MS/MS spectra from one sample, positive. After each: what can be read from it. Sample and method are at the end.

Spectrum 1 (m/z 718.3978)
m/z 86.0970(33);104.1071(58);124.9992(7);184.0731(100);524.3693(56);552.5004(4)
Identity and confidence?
Low-mass fragments fit 104.1071 C5H14NO+, 86.0970 C5H12N+. No confident formula. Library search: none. RT 2.4 min.

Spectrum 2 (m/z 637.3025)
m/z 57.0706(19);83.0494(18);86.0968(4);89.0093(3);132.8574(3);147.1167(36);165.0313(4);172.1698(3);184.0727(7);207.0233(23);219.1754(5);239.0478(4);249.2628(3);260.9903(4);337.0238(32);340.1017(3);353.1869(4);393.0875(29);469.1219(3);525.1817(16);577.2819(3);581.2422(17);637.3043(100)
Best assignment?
Ion formula probably C33H51O8P2+. RT 2.4 min.
Assigned peaks: 637.3043 C33H51O8P2+ precursor; 581.2422 C29H43O8P2+ loss of C4H8; 525.1817 C25H35O8P2+ loss of C8H16; 393.0875 C15H23O8P2+; 353.1869 C19H30O4P+; 337.0238 C11H15O8P2+; 239.0478 C11H12O4P+; 219.1754 C15H23O+; 184.0727 C9H12O4+•; 165.0313 C5H10O4P+; 147.1167 C11H15+; 83.0494 C5H7O+; 57.0706 C4H9+

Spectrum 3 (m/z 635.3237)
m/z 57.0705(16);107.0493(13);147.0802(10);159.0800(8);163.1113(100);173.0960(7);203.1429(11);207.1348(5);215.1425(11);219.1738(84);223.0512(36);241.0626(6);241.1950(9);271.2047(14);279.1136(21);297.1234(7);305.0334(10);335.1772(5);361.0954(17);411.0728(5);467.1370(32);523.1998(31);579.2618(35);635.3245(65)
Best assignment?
Mass differences fit C4H8 to 579.2618. Low-mass fragments fit 107.0493 C7H7O+, 57.0705 C4H9+. No confident formula. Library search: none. RT 2.5 min.

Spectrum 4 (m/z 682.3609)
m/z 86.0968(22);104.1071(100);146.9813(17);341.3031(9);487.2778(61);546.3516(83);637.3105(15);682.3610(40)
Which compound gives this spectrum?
Low-mass fragments fit 104.1071 C5H14NO+, 86.0968 C5H12N+. No confident formula. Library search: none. RT 2.5 min.

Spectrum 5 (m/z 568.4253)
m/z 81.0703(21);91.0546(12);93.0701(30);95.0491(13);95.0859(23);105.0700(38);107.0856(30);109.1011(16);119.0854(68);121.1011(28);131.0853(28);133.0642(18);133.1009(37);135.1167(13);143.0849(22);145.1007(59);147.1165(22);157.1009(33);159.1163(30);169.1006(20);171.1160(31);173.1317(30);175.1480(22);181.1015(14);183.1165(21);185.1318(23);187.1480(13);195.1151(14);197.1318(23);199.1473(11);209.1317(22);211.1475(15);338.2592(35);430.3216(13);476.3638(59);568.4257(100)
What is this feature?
Low-mass fragments fit 169.1006 C13H13+, 159.1163 C12H15+, 157.1009 C12H13+, 147.1165 C11H15+, 145.1007 C11H13+, 135.1167 C10H15+, 133.1009 C10H13+, 131.0853 C10H11+, 121.1011 C9H13+, 119.0854 C9H11+, 109.1011 C8H13+, 107.0856 C8H11+, 105.0700 C8H9+, 95.0859 C7H11+, 95.0491 C6H7O+, 93.0701 C7H9+, 91.0546 C7H7+, 81.0703 C6H9+. No confident formula. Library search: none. RT 2.6 min.

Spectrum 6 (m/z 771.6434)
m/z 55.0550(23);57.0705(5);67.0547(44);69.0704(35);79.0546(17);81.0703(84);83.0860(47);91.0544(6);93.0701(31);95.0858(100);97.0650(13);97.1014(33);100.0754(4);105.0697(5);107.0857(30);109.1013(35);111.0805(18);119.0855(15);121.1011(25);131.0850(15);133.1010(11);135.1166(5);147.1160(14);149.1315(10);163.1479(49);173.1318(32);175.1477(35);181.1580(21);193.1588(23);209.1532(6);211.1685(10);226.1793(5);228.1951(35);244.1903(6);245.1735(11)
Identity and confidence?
Low-mass fragments fit 163.1479 C12H19+, 133.1010 C10H13+, 131.0850 C10H11+, 121.1011 C9H13+, 119.0855 C9H11+, 111.0805 C7H11O+, 109.1013 C8H13+, 107.0857 C8H11+, 97.1014 C7H13+, 97.0650 C6H9O+, 95.0858 C7H11+, 93.0701 C7H9+, 91.0544 C7H7+, 83.0860 C6H11+, 81.0703 C6H9+, 79.0546 C6H7+, 69.0704 C5H9+, 67.0547 C5H7+. No confident formula. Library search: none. RT 2.6 min.

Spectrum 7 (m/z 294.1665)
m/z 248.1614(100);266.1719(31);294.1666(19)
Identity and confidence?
Ion formula C14H25NNaO4+; adduct and structure open. A better scan would help confirm this. RT 2.6 min.
Assigned peaks: 294.1666 C14H25NNaO4+ precursor; 266.1719 C13H25NNaO3+ loss of CO; 248.1614 C13H23NNaO2+ loss of CH2O2

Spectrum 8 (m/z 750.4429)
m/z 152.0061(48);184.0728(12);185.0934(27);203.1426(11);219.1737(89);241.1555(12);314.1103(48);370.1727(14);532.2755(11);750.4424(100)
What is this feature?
[M+Na]+ of C44H61N3O6; best candidate, uncertain: CC(C)(C)c1cc(Cn2c(=O)n(Cc3cc(C(C)(C)C)c(O)c(C(C)(C)C)c3)c(=O)n(Cc3cc(C(C)(C)C)c(O)c(C(C)(C)C)c3)c2=O)ccc1O. RT 2.7 min.
Candidates for C44H61N3O6 [M+Na]+, with the chance of each: CC(C)(C)c1cc(Cn2c(=O)n(Cc3cc(C(C)(C)C)c(O)c(C(C)(C)C)c3)c(=O)n(Cc3cc(C(C)(C)C)c(O)c(C(C)(C)C)c3)c2=O)ccc1O 62%; not listed 38%
Assigned peaks: 750.4424 C44H61N3NaO6+ precursor; 370.1727 C18H25N3NaO4+; 314.1103 C14H17N3NaO4+; 219.1737 C15H23O+; 203.1426 C14H19O+; 185.0934 C11H14NaO+; 152.0061 C3H3N3NaO3+

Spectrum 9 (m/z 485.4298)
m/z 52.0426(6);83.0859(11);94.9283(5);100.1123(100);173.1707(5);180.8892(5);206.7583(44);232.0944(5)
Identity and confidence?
Ion formula probably C28H57N2O4+. RT 2.7 min.
Assigned peaks: 100.1123 C6H14N+; 83.0859 C6H11+

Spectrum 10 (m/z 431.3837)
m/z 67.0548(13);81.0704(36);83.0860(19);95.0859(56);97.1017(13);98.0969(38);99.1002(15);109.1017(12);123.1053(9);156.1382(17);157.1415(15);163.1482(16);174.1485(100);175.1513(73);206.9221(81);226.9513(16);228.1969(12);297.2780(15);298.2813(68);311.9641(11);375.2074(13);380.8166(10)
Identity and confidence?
Low-mass fragments fit 163.1482 C12H19+, 156.1382 C9H18NO+, 109.1017 C8H13+, 98.0969 C6H12N+, 97.1017 C7H13+, 95.0859 C7H11+, 83.0860 C6H11+, 81.0704 C6H9+, 67.0548 C5H7+. No confident formula. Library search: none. RT 2.7 min.

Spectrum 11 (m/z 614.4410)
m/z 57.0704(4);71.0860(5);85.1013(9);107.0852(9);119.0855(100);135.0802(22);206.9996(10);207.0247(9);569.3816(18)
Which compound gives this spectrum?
Low-mass fragments fit 119.0855 C9H11+, 107.0852 C8H11+, 85.1013 C6H13+, 71.0860 C5H11+. No confident formula. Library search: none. RT 2.7 min.

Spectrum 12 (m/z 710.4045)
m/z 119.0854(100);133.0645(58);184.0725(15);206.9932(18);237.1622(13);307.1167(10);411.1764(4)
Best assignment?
Low-mass fragments fit 119.0854 C9H11+. Candidate ion formulas, none certain: C35H61NNaO12+ 0.08. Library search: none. RT 2.8 min.

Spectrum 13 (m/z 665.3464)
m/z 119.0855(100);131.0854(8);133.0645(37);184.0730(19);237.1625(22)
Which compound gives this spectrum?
Low-mass fragments fit 131.0854 C10H11+, 119.0855 C9H11+. No confident formula. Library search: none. RT 2.8 min.

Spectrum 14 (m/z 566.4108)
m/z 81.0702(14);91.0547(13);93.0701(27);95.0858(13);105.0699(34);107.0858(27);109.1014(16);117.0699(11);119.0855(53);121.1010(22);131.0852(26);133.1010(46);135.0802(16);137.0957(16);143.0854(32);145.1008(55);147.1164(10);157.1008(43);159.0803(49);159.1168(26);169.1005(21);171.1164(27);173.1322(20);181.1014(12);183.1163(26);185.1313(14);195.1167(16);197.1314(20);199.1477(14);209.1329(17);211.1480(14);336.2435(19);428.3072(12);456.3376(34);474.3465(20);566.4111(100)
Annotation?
Low-mass fragments fit 173.1322 C13H17+, 171.1164 C13H15+, 159.1168 C12H15+, 157.1008 C12H13+, 147.1164 C11H15+, 145.1008 C11H13+, 143.0854 C11H11+, 133.1010 C10H13+, 131.0852 C10H11+, 121.1010 C9H13+, 119.0855 C9H11+, 117.0699 C9H9+, 109.1014 C8H13+, 107.0858 C8H11+, 105.0699 C8H9+, 95.0858 C7H11+, 93.0701 C7H9+, 91.0547 C7H7+, 81.0702 C6H9+. No confident formula. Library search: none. RT 2.8 min.

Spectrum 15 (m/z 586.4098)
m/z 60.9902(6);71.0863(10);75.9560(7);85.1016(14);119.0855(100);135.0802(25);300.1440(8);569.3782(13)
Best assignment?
Low-mass fragments fit 119.0855 C9H11+, 85.1016 C6H13+, 71.0863 C5H11+. Candidate ion formulas, none certain: C35H56NO6+ 0.33. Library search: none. RT 2.8 min.

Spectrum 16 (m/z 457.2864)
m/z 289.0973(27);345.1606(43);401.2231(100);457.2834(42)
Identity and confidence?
Ion C28H42O3P+, likely [M+H]+ of C28H41O3P; structure open. RT 2.8 min.
Candidates for C28H41O3P [M+H]+, with the chance of each: CC(C)(C)c1cc(C(C)(C)C)c2op(O)oc3c(C(C)(C)C)cc(C(C)(C)C)cc3c2c1 27%; not listed 73%
Assigned peaks: 457.2834 C28H42O3P+ precursor; 401.2231 C24H34O3P+ loss of C4H8; 345.1606 C20H26O3P+ loss of C8H16

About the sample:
Species: Homo sapiens
Acquired on: Q-Exactive HF
Sample metadata: time: after training; treatment: after mindfulness training
Dataset: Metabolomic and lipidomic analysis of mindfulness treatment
